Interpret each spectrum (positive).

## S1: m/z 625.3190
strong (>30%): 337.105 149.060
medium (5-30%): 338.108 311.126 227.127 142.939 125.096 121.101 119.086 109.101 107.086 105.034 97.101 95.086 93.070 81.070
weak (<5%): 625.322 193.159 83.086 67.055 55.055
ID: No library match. Formula candidates: C30H50NaO12+, score 0.24. Small ions: 119.086 C9H11+, 109.101 C8H13+, 107.086 C8H11+, 97.101 C7H13+, 95.086 C7H11+, 93.070 C7H9+, 81.070 C6H9+. Observed at 346 s.

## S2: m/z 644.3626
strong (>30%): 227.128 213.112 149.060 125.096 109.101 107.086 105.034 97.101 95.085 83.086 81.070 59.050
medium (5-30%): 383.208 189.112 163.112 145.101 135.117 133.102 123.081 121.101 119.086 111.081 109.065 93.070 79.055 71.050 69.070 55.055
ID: Tentative composition C32H54NO12+. Estimated probability 0.56. Observed at 347 s.
Fragment ions: 55.055 C4H7+ | 59.050 C3H7O+ | 69.070 C5H9+ | 71.050 C4H7O+ | 79.055 C6H7+ | 81.070 C6H9+ | 83.086 C6H11+ | 93.070 C7H9+ | 95.085 C7H11+ | 97.101 C7H13+ | 105.034 C7H5O+ | 107.086 C8H11+ | 109.065 C7H9O+ | 109.101 C8H13+ | 111.081 C7H11O+ | 119.086 C9H11+ | 123.081 C8H11O+ | 133.102 C10H13+ | 135.117 C10H15+ | 145.101 C11H13+ | 149.060 C9H9O2+ | 163.112 C11H15O+ | 189.112 C9H17O4+ | 213.112 C11H17O4+ | 227.128 C12H19O4+ | 383.208 C20H31O7+

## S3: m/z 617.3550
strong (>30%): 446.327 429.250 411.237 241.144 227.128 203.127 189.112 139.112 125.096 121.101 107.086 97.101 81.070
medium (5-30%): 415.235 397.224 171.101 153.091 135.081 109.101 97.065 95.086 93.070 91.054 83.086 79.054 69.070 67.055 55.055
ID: Tentative composition C31H53O12+. Observed at 347 s.
Fragment ions: 55.055 C4H7+ | 67.055 C5H7+ | 69.070 C5H9+ | 79.054 C6H7+ | 81.070 C6H9+ | 83.086 C6H11+ | 91.054 C7H7+ | 93.070 C7H9+ | 95.086 C7H11+ | 97.065 C6H9O+ | 97.101 C7H13+ | 107.086 C8H11+ | 109.101 C8H13+ | 135.081 C9H11O+ | 139.112 C9H15O+ | 153.091 C9H13O2+ | 171.101 C9H15O3+ | 189.112 C9H17O4+ | 203.127 C10H19O4+ | 227.128 C12H19O4+ | 241.144 C13H21O4+ | 397.224 C21H33O7+ | 411.237 C22H35O7+ | 429.250 C22H37O8+

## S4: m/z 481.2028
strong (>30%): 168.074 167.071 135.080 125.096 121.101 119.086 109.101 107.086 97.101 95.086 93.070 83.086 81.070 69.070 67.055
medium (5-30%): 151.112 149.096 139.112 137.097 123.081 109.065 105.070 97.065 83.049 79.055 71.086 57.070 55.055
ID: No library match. Formula candidates: C19H33N2O12+, score 0.85. The first would be C19H32N2O12 as [M+H]+. Assuming C19H33N2O12+: fragments: 167.071 C9H11O3+, 151.112 C10H15O+, 149.096 C10H13O+, 139.112 C9H15O+, 137.097 C9H13O+, 135.080 C9H11O+, 123.081 C8H11O+, 119.086 C9H11+, 109.101 C8H13+, 109.065 C7H9O+, 107.086 C8H11+, 105.070 C8H9+, 97.101 C7H13+, 97.065 C6H9O+, 95.086 C7H11+, 93.070 C7H9+, 83.086 C6H11+, 83.049 C5H7O+, 81.070 C6H9+, 79.055 C6H7+, 71.086 C5H11+, 69.070 C5H9+, 67.055 C5H7+, 57.070 C4H9+, 55.055 C4H7+. Observed at 347 s.

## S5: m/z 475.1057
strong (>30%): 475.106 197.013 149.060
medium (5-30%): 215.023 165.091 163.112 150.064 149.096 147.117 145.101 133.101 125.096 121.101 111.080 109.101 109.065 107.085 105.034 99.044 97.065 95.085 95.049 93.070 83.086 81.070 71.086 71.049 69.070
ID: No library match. Formula: undetermined. Small ions: 165.091 C10H13O2+, 163.112 C11H15O+, 149.096 C10H13O+, 147.117 C11H15+, 145.101 C11H13+, 133.101 C10H13+, 111.080 C7H11O+, 109.101 C8H13+, 109.065 C7H9O+, 107.085 C8H11+, 99.044 C5H7O2+, 97.065 C6H9O+, 95.085 C7H11+, 95.049 C6H7O+, 93.070 C7H9+, 83.086 C6H11+, 81.070 C6H9+, 71.086 C5H11+, 71.049 C4H7O+, 69.070 C5H9+. Observed at 349 s.

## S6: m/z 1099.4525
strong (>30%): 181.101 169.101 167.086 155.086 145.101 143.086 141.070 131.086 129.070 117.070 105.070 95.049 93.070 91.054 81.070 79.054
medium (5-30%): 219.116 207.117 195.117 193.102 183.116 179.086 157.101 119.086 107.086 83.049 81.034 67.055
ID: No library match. Formula: undetermined. Small ions: 169.101 C13H13+, 167.086 C13H11+, 157.101 C12H13+, 155.086 C12H11+, 145.101 C11H13+, 143.086 C11H11+, 141.070 C11H9+, 131.086 C10H11+, 129.070 C10H9+, 119.086 C9H11+, 117.070 C9H9+, 107.086 C8H11+, 105.070 C8H9+, 95.049 C6H7O+, 93.070 C7H9+, 91.054 C7H7+, 83.049 C5H7O+, 81.070 C6H9+, 81.034 C5H5O+, 79.054 C6H7+, 67.055 C5H7+. Commonly read as 91.054 (benzyl or tropylium), though other structures fit. Observed at 349 s.

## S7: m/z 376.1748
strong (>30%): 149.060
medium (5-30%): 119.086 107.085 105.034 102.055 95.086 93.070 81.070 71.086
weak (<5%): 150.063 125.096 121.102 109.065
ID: [M+NH4]+ of C20H22O6, probably Triethylene glycol dibenzoate, O=C(OCCOCCOCCOC(=O)c1ccccc1)c1ccccc1. Class: Benzene and substituted derivatives. A better scan would help confirm this. Estimated probability 0.74. Observed at 351 s.
Fragment ions: 71.086 C5H11+ | 81.070 C6H9+ | 93.070 C7H9+ | 95.086 C7H11+ | 105.034 C7H5O+ benzoyl | 107.085 C8H11+ | 109.065 C7H9O+ | 119.086 C9H11+ | 149.060 C9H9O2+
Candidates for C20H22O6 [M+NH4]+, with the chance of each: Triethylene glycol dibenzoate, O=C(OCCOCCOCCOC(=O)c1ccccc1)c1ccccc1 (0.74) | other (0.26)

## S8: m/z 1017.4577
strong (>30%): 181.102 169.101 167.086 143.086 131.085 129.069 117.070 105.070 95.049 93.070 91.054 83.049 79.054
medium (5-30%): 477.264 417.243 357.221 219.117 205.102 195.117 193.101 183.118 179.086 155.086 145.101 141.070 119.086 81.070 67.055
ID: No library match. Formula: undetermined. Small ions: 169.101 C13H13+, 167.086 C13H11+, 155.086 C12H11+, 145.101 C11H13+, 143.086 C11H11+, 141.070 C11H9+, 131.085 C10H11+, 129.069 C10H9+, 119.086 C9H11+, 117.070 C9H9+, 105.070 C8H9+, 95.049 C6H7O+, 93.070 C7H9+, 91.054 C7H7+, 83.049 C5H7O+, 81.070 C6H9+, 79.054 C6H7+, 67.055 C5H7+. Commonly read as 91.054 (benzyl or tropylium), though other structures fit. Observed at 353 s.

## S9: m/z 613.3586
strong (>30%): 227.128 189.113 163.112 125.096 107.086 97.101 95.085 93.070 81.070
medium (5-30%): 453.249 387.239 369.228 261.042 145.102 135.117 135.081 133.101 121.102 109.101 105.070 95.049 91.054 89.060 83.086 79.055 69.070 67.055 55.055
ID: C32H53O11+; most likely C32H52O11 as [M+H]+. No structure assigned. Estimated probability 0.90. Observed at 353 s.
Fragment ions: 55.055 C4H7+ | 67.055 C5H7+ | 69.070 C5H9+ | 79.055 C6H7+ | 81.070 C6H9+ | 83.086 C6H11+ | 89.060 C4H9O2+ | 91.054 C7H7+ | 93.070 C7H9+ | 95.049 C6H7O+ | 95.085 C7H11+ | 97.101 C7H13+ | 105.070 C8H9+ | 107.086 C8H11+ | 109.101 C8H13+ | 133.101 C10H13+ | 135.081 C9H11O+ | 135.117 C10H15+ | 145.102 C11H13+ | 163.112 C11H15O+ | 189.113 C9H17O4+ | 227.128 C12H19O4+ | 369.228 C20H33O6+ | 387.239 C20H35O7+ | 453.249 C24H37O8+

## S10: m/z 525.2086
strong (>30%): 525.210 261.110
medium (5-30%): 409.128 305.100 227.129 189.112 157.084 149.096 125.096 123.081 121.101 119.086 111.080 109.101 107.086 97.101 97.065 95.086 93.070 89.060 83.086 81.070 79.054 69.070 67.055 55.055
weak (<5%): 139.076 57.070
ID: C27H34NaO9+; most likely C27H34O9 as [M+Na]+. No structure assigned. Estimated probability 0.80. Observed at 354 s.
Fragment ions: 55.055 C4H7+ | 57.070 C4H9+ | 67.055 C5H7+ | 69.070 C5H9+ | 79.054 C6H7+ | 81.070 C6H9+ | 83.086 C6H11+ | 89.060 C4H9O2+ | 93.070 C7H9+ | 95.086 C7H11+ | 97.065 C6H9O+ | 97.101 C7H13+ | 107.086 C8H11+ | 109.101 C8H13+ | 111.080 C7H11O+ | 119.086 C9H11+ | 123.081 C8H11O+ | 139.076 C8H11O2+ | 149.096 C10H13O+ | 157.084 C6H14NaO3+ | 189.112 C9H17O4+ | 227.129 C12H19O4+ | 261.110 C13H18NaO4+ | 305.100 C14H18NaO6+ | 409.128 C21H22NaO7+ | 525.210 precursor

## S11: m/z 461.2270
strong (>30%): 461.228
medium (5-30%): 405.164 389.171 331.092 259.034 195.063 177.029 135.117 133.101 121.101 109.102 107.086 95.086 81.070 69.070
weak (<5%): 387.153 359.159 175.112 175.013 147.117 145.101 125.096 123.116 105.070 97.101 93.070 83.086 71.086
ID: Tentative composition C20H39NaO8P+. Another ion of the same compound would help confirm this. Estimated probability 0.68. Observed at 355 s.
Fragment ions: 69.070 C5H9+ | 71.086 C5H11+ | 81.070 C6H9+ | 83.086 C6H11+ | 93.070 C7H9+ | 95.086 C7H11+ | 97.101 C7H13+ | 105.070 C8H9+ | 107.086 C8H11+ | 109.102 C8H13+ | 123.116 C9H15+ | 133.101 C10H13+ | 135.117 C10H15+ | 145.101 C11H13+ | 147.117 C11H15+ | 175.013 C4H9NaO4P+ | 175.112 C12H15O+ | 177.029 C4H11NaO4P+ | 195.063 C8H12NaO4+ | 259.034 C8H13NaO6P+ | 331.092 C12H21NaO7P+ | 359.159 C15H29NaO6P+ | 387.153 C16H29NaO7P+ | 389.171 C16H31NaO7P+ | 405.164 C16H31NaO8P+ | 461.228 precursor

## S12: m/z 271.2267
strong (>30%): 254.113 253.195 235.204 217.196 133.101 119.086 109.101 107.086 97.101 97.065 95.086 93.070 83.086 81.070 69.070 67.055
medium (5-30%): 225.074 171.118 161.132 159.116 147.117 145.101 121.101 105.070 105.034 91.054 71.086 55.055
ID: C16H31O3+; most likely C16H30O3 as [M+H]+. No structure assigned. Estimated probability 0.86. Observed at 355 s.
Fragment ions: 55.055 C4H7+ | 67.055 C5H7+ | 69.070 C5H9+ | 71.086 C5H11+ | 81.070 C6H9+ | 83.086 C6H11+ | 91.054 C7H7+ | 93.070 C7H9+ | 95.086 C7H11+ | 97.065 C6H9O+ | 97.101 C7H13+ | 105.070 C8H9+ | 107.086 C8H11+ | 109.101 C8H13+ | 119.086 C9H11+ | 133.101 C10H13+ | 145.101 C11H13+ | 147.117 C11H15+ | 217.196 C16H25+

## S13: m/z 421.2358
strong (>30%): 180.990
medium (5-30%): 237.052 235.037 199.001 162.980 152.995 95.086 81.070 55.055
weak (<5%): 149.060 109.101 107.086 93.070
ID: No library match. Formula: undetermined. Small ions: 95.086 C7H11+, 81.070 C6H9+, 55.055 C4H7+. Observed at 355 s.

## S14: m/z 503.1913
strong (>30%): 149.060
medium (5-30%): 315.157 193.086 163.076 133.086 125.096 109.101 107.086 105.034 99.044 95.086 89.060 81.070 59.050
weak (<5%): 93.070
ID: C26H31O10+; most likely C26H30O10 as [M+H]+. No structure assigned. Estimated probability 0.77. Observed at 359 s.
Fragment ions: 59.050 C3H7O+ | 81.070 C6H9+ | 89.060 C4H9O2+ | 93.070 C7H9+ | 95.086 C7H11+ | 99.044 C5H7O2+ | 105.034 C7H5O+ | 107.086 C8H11+ | 109.101 C8H13+ | 133.086 C6H13O3+ | 149.060 C9H9O2+ | 163.076 C10H11O2+ | 193.086 C11H13O3+
Candidates for C26H30O10 [M+H]+, with the chance of each: O=C(CCC(=O)OCCOCCOC(=O)c1ccccc1)OCCOCCOC(=O)c1ccccc1 (in silico) (0.16) | other (0.84)

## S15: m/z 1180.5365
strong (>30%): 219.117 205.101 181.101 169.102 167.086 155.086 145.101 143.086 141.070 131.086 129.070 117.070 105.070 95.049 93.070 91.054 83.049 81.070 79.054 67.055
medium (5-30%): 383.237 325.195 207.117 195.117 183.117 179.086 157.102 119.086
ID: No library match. Formula: undetermined. Small ions: 169.102 C13H13+, 157.102 C12H13+, 155.086 C12H11+, 145.101 C11H13+, 143.086 C11H11+, 141.070 C11H9+, 131.086 C10H11+, 129.070 C10H9+, 119.086 C9H11+, 117.070 C9H9+, 105.070 C8H9+, 95.049 C6H7O+, 93.070 C7H9+, 91.054 C7H7+, 83.049 C5H7O+, 81.070 C6H9+, 79.054 C6H7+, 67.055 C5H7+. Commonly read as 91.054 (benzyl or tropylium), though other structures fit. Observed at 360 s.

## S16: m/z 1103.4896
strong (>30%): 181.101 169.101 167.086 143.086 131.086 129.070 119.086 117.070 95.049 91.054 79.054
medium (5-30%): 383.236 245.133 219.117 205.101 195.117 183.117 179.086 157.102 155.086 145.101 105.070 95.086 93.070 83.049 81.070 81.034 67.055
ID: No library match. Formula: undetermined. Small ions: 169.101 C13H13+, 157.102 C12H13+, 155.086 C12H11+, 145.101 C11H13+, 143.086 C11H11+, 131.086 C10H11+, 129.070 C10H9+, 119.086 C9H11+, 117.070 C9H9+, 105.070 C8H9+, 95.086 C7H11+, 95.049 C6H7O+, 93.070 C7H9+, 91.054 C7H7+, 83.049 C5H7O+, 81.070 C6H9+, 81.034 C5H5O+, 79.054 C6H7+, 67.055 C5H7+. Commonly read as 91.054 (benzyl or tropylium), though other structures fit. Observed at 360 s.

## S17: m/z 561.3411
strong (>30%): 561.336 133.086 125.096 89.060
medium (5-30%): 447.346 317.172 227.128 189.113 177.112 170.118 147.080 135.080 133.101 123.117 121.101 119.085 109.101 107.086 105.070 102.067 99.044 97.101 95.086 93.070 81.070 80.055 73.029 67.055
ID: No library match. Formula candidates: C32H49O8+, score 0.75. Assuming C32H49O8+: assigned ions: 447.346 C28H47O4+, 227.128 C12H19O4+, 189.113 C9H17O4+, 147.080 C10H11O+, 135.080 C9H11O+, 133.101 C10H13+, 123.117 C9H15+, 119.085 C9H11+, 109.101 C8H13+, 107.086 C8H11+, 105.070 C8H9+, 99.044 C5H7O2+, 97.101 C7H13+, 95.086 C7H11+, 93.070 C7H9+, 81.070 C6H9+, 73.029 C3H5O2+, 67.055 C5H7+. Observed at 362 s.

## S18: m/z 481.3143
strong (>30%): 481.319 109.101 107.085 97.101 95.086 81.070
medium (5-30%): 356.244 151.112 149.096 147.117 145.101 135.117 125.096 123.117 121.101 119.086 105.070 99.080 97.065 95.049 93.070 89.060 83.086 83.049 71.086 69.070 67.055 55.055
ID: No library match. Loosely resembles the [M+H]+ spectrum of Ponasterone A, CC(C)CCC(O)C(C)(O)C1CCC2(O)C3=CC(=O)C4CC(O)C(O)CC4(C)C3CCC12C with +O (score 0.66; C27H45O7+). Formula candidates: C27H45O7+, score 0.22. Small ions: 151.112 C10H15O+, 147.117 C11H15+, 145.101 C11H13+, 135.117 C10H15+, 123.117 C9H15+, 119.086 C9H11+, 109.101 C8H13+, 107.085 C8H11+, 105.070 C8H9+, 99.080 C6H11O+, 97.101 C7H13+, 97.065 C6H9O+, 95.086 C7H11+, 95.049 C6H7O+, 93.070 C7H9+, 89.060 C4H9O2+, 83.086 C6H11+, 83.049 C5H7O+, 81.070 C6H9+, 71.086 C5H11+, 69.070 C5H9+, 67.055 C5H7+, 55.055 C4H7+. Commonly read as 89.060 (polyethylene glycol unit), though other structures fit. Observed at 362 s.

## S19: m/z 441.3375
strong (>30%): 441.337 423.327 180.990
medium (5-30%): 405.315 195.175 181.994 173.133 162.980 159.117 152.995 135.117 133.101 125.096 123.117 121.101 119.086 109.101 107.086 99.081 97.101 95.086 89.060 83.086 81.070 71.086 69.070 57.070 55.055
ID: Ion formula C29H45O3+; adduct and structure open. Estimated probability 1.00. Observed at 362 s.
Fragment ions: 55.055 C4H7+ | 57.070 C4H9+ | 69.070 C5H9+ | 71.086 C5H11+ | 81.070 C6H9+ | 83.086 C6H11+ | 95.086 C7H11+ | 97.101 C7H13+ | 99.081 C6H11O+ | 107.086 C8H11+ | 109.101 C8H13+ | 119.086 C9H11+ | 123.117 C9H15+ | 133.101 C10H13+ | 135.117 C10H15+ | 159.117 C12H15+ | 173.133 C13H17+ | 195.175 C13H23O+ | 405.315 C29H41O+ | 423.327 C29H43O2+ | 441.337 precursor

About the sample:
Organism or sample type: Homo sapiens
Acquired on: Q Exactive
This injection: swab type: S3; method: C18 RP-UHPLC Q Exactive positive; extract: 90% ethanol; material: feces
Title: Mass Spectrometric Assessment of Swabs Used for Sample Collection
